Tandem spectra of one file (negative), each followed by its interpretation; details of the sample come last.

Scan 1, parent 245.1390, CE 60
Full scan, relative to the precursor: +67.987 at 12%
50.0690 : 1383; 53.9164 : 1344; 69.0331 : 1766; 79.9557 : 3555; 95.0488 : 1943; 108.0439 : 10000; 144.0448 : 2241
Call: Best ion formula, uncertain: C12H21O5-. tR 3.5 min.

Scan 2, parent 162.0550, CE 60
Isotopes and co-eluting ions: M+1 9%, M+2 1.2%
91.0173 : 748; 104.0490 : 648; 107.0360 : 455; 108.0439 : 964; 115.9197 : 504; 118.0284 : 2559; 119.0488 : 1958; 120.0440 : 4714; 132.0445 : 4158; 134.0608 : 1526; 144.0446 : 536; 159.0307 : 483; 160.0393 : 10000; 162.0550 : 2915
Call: Losses from the precursor: CO to 134.0608, CH2O to 132.0445, C2H2O to 120.0440, HNCO to 119.0488. Formula: undetermined. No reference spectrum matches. tR 3.5 min.

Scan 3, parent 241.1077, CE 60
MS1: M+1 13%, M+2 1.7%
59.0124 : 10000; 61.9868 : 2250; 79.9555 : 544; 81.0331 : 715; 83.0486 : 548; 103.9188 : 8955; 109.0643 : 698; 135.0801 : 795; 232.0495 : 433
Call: Reads as inorganic or metal-containing ion. This scan alone may not settle the call. Confidence 0.78. tR 3.7 min.

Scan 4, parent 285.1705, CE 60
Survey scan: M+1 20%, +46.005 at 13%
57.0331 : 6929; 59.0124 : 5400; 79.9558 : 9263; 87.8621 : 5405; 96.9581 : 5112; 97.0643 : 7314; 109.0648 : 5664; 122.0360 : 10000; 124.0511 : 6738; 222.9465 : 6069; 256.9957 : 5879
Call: Best ion formula, uncertain: C15H25O5-. Much of the strong signal is not assigned to this ion. tR 3.7 min.

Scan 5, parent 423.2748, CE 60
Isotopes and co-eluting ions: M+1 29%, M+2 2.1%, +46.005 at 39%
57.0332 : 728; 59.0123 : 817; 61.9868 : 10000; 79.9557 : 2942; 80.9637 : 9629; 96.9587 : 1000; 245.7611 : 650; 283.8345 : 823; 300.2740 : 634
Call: Best ion formula, uncertain: C24H39O6-. This scan alone may not settle the call. Much of the strong signal is not assigned to this ion. tR 3.8 min.

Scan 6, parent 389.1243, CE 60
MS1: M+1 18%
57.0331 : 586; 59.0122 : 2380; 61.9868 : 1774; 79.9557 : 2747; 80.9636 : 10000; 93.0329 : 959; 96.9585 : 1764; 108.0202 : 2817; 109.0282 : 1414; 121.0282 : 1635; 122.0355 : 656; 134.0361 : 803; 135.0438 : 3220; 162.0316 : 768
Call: Best ion formula, uncertain: C20H21O8-. This ion alone may not settle the call. Much of the strong signal is not assigned to this ion. tR 3.8 min.

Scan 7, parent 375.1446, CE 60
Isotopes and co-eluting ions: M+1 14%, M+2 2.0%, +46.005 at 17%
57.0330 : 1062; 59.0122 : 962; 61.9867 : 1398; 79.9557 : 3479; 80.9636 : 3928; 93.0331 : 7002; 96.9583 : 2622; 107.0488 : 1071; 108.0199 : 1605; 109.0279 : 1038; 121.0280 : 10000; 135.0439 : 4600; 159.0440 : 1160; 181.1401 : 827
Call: Best ion formula, uncertain: C20H23O7-. This scan alone may not settle the call. Much of the strong signal is not assigned to this ion. tR 3.9 min.

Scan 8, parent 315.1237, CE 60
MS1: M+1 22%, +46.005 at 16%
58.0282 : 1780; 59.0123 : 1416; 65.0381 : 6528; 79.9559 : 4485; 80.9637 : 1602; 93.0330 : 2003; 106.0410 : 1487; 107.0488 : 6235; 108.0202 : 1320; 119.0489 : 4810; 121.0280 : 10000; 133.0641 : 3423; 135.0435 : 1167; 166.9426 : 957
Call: Ion formula C18H19O5-; adduct and structure open. Much of the strong signal is not assigned to this ion. tR 4.0 min.

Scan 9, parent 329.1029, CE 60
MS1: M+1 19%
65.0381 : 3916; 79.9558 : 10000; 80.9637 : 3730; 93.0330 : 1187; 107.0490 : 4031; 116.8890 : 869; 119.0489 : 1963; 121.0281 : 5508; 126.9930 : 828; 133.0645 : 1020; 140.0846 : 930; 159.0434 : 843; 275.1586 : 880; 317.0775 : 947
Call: Best ion formula, uncertain: C18H17O6-. This scan alone may not settle the call. Much of the strong signal is not assigned to this ion. tR 4.0 min.

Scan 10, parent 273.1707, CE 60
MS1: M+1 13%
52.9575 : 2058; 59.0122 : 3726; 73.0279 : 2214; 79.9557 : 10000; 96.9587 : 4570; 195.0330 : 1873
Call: Best ion formula, uncertain: C14H25O5-. This scan alone may not settle the call. Much of the strong signal is not assigned to this ion. tR 4.1 min.

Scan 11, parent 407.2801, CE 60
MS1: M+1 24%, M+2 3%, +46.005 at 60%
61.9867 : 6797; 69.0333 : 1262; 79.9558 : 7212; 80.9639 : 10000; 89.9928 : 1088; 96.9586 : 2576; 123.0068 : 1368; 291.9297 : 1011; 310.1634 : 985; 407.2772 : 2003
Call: Best ion formula, uncertain: C24H39O5-. This scan alone may not settle the call. Much of the strong signal is not assigned to this ion. tR 4.1 min.

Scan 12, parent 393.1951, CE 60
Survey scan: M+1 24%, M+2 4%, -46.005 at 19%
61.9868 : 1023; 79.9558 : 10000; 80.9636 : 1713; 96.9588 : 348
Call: Best ion formula, uncertain: C18H33O7S-. This scan alone may not settle the call. Much of the strong signal is not assigned to this ion. tR 4.2 min.

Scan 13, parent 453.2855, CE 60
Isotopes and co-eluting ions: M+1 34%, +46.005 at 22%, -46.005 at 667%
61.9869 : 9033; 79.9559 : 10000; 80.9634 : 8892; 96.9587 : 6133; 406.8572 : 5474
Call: Best ion formula, uncertain: C25H41O7-. Much of the strong signal is not assigned to this ion. tR 4.2 min.

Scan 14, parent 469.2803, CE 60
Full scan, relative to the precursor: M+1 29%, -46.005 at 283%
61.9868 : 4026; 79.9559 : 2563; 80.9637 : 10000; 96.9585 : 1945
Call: Best ion formula, uncertain: C25H41O8-. This ion alone may not settle the call. Much of the strong signal is not assigned to this ion. tR 4.2 min.

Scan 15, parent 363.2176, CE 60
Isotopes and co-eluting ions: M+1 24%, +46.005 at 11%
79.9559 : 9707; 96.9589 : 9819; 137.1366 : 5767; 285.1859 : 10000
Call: Ion formula C21H31O5-; adduct and structure open. Much of the strong signal is not assigned to this ion. tR 4.3 min.

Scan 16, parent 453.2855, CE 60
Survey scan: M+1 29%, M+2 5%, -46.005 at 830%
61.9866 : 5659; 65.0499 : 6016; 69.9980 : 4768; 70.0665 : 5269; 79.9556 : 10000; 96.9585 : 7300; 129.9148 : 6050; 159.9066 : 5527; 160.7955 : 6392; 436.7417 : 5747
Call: Ion formula C25H41O7-; adduct and structure open. This scan alone may not settle the call. Much of the strong signal is not assigned to this ion. tR 4.5 min.

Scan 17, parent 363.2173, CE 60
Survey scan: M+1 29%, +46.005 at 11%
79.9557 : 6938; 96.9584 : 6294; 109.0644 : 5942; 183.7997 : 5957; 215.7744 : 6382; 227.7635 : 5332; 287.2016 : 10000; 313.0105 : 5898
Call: Best ion formula, uncertain: C21H31O5-. Much of the strong signal is not assigned to this ion. tR 4.5 min.

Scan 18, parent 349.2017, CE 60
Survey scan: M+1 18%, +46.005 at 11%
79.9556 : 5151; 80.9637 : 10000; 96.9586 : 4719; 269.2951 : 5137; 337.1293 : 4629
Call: Best ion formula, uncertain: C20H29O5-. Much of the strong signal is not assigned to this ion. tR 4.5 min.

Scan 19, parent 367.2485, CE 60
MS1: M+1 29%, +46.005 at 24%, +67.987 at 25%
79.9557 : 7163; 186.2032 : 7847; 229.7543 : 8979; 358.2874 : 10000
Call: Best ion formula, uncertain: C21H35O5-. Much of the strong signal is not assigned to this ion. tR 4.7 min.

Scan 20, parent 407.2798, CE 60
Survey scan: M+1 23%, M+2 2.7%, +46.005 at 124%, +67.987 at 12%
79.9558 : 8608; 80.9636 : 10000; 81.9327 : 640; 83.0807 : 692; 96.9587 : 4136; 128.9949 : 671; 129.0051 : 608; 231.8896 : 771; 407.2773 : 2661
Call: Best ion formula, uncertain: C24H39O5-. This ion alone may not settle the call. Much of the strong signal is not assigned to this ion. tR 4.8 min.

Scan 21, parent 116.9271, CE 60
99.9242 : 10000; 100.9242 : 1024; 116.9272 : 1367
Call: Reads as inorganic or metal-containing ion. This scan alone may not settle the call. Confidence 0.78. tR 4.8 min.

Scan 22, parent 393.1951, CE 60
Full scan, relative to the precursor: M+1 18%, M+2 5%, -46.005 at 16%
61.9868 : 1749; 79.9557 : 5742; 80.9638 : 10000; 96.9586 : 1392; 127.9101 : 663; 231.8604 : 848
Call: Best ion formula, uncertain: C18H33O7S-. This ion alone may not settle the call. tR 4.9 min.

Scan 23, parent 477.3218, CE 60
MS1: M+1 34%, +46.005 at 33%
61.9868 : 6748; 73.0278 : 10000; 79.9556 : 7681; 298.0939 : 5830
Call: Best ion formula, uncertain: C28H45O6-. This scan alone may not settle the call. Much of the strong signal is not assigned to this ion. tR 4.9 min.

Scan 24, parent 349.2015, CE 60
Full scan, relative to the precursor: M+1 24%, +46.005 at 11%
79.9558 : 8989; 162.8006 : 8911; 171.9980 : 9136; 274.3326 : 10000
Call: Best ion formula, uncertain: C20H29O5-. Much of the strong signal is not assigned to this ion. tR 4.9 min.

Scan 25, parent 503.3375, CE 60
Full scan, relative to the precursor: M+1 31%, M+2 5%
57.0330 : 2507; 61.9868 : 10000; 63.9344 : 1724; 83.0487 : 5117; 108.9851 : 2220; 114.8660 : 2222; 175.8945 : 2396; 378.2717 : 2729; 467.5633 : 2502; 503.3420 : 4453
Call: Best ion formula, uncertain: C30H47O6-. This scan alone may not settle the call. Much of the strong signal is not assigned to this ion. tR 4.9 min.

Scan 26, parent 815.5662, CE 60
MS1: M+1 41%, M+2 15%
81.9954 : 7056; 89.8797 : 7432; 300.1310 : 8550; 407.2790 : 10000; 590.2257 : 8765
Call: Ion formula C48H79O10-; adduct and structure open. This ion alone may not settle the call. Much of the strong signal is not assigned to this ion. tR 4.9 min.

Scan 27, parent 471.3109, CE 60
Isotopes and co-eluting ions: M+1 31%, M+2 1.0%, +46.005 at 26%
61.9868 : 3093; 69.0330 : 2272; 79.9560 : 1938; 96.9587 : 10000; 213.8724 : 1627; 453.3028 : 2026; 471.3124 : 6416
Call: Best ion formula, uncertain: C29H43O5-. This ion alone may not settle the call. Much of the strong signal is not assigned to this ion. tR 5.0 min.

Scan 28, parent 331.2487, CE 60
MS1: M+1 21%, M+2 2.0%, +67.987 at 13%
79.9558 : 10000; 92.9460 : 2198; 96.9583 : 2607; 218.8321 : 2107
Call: Best ion formula, uncertain: C18H35O5-. Much of the strong signal is not assigned to this ion. tR 5.0 min.

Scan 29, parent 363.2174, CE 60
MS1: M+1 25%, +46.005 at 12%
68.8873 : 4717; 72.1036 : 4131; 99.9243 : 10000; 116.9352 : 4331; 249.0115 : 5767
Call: Best ion formula, uncertain: C21H31O5-. Much of the strong signal is not assigned to this ion. tR 5.0 min.

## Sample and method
Organism: Rattus norvegicus
MS platform: Thermo Q Exactive Orbitrap
Preparation in this study: Feces (100 mg) extracted with 75% methanol, sonicated, centrifuged and filtered; reversed-phase UPLC HSS T3 column, Thermo Q Exactive Orbitrap.
This injection: health: CCl4-induced liver fibrosis; dose: 100 mg/kg body weight; material: feces; time: 2 weeks
Data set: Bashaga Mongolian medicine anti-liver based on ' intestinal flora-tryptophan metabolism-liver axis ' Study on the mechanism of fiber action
